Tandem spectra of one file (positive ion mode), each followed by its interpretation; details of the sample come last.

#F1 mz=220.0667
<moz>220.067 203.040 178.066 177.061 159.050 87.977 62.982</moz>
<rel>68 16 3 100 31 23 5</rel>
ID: Precursor loses NH3 to 203.040, HNCO to 177.061. Elutes at 0.3 min.

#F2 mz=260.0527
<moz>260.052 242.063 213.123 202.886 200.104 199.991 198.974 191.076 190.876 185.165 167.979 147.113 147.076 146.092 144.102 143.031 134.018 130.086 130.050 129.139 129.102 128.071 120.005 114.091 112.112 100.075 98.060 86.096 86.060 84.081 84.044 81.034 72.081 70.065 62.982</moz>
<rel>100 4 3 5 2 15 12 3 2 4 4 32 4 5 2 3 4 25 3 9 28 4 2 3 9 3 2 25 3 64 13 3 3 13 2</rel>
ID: Best ion formula, uncertain: C11H11NNaO5+. This ion alone may not settle the call. Elutes at 0.3 min.

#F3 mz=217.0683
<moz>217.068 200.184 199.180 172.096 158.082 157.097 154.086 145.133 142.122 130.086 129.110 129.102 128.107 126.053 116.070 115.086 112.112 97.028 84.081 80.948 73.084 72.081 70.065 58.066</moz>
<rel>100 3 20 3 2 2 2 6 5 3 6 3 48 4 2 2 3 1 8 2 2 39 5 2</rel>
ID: Fragments with one fitting formula: 70.065 C4H8N+. Elutes at 0.3 min.

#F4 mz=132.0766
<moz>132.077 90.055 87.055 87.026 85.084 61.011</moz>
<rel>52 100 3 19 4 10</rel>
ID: [M+H]+ of C4H9N3O2, probably Creatine, CN(CC(=O)O)C(=N)N. Likely class: Carboxylic acids and derivatives. Elutes at 0.3 min.
Fragment ions: 90.055: C3H8NO2+; 132.077: C4H10N3O2+ precursor
Possible structures for C4H9N3O2 [M+H]+ (probability): Creatine, CN(CC(=O)O)C(=N)N (0.81); none of these (0.19)

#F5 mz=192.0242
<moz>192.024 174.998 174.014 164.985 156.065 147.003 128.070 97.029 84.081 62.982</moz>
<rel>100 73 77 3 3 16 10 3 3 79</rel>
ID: Precursor loses NH3 to 174.998, H2O to 174.014, CH3NO to 147.003, C5H7NO3 to 62.982. Elutes at 0.3 min.

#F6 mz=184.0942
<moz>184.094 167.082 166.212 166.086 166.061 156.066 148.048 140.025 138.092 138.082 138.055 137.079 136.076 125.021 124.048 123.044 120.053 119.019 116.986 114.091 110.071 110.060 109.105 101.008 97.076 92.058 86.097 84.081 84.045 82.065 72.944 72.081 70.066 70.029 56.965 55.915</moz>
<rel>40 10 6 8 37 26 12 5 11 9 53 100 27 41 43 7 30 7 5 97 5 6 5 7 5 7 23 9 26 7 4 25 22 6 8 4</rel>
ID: Ion formula C7H15NNaO3+; adduct and structure open. A better scan would help confirm this. Elutes at 0.3 min.

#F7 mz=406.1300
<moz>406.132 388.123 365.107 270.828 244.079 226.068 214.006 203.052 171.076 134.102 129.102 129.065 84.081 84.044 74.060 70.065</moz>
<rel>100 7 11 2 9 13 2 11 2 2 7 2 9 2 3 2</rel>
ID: Best ion formula, uncertain: C14H25NNaO11+. A better scan would help confirm this. Elutes at 0.3 min.
Fragment ions: 70.065: C4H8N+; 74.060: C3H8NO+; 84.044: C4H6NO+; 84.081: C5H10N+; 203.052: C6H12NaO6+; 226.068: C8H13NNaO5+; 244.079: C8H15NNaO6+; 406.132: C14H25NNaO11+ precursor
Possible structures for C14H25NO11 [M+Na]+ (probability): Glycan Lacto-N-biose, CC(=O)NC1C(O)OC(CO)C(O)C1OC1OC(CO)C(O)C(O)C1O (0.22); beta-GalpNAc-(1->2)-Galp, CC(=O)NC1C(OC2C(O)OC(CO)C(O)C2O)OC(CO)C(O)C1O (0.08); GlcNAcbeta1-3Galbeta, CC(=O)NC1C(OC2C(O)C(O)OC(CO)C2O)OC(CO)C(O)C1O (0.06); Gal.beta.1-4GlcNAc, CC(=O)NC1C(O)OC(CO)C(OC2OC(CO)C(O)C(O)C2O)C1O (0.05); CC(=O)NC1C(OCC(=O)C(O)C(O)C(O)CO)OC(CO)C(O)C1O (0.03); none of these (0.56)

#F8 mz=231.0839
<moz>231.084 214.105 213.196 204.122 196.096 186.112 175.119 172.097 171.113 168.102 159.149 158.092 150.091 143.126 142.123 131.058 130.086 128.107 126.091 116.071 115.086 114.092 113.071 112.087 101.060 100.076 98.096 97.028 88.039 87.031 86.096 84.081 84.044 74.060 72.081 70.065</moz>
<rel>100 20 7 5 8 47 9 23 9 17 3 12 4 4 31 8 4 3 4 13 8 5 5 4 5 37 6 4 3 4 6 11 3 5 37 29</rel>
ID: Fragments with one fitting formula: 158.092 C6H12N3O2+, 126.091 C7H12NO+, 115.086 C5H11N2O+, 113.071 C5H9N2O+, 112.087 C5H10N3+, 101.060 C5H9O2+, 100.076 C5H10NO+, 88.039 C3H6NO2+, 84.081 C5H10N+, 84.044 C4H6NO+, 74.060 C3H8NO+, 72.081 C4H10N+, 70.065 C4H8N+. Possible markers: 84.081 (lysine or pipecolate immonium), 70.065 (proline immonium). Elutes at 0.3 min.

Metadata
Organism or sample type: Rattus norvegicus
MS platform: Q Exactive
This injection: extract: 50% MeOH; material: cecum; method: C18 reverse phase, positive mode, Q Exactive; setting: site NY
Dataset: CMI - SEED - Cecum Metabolomics
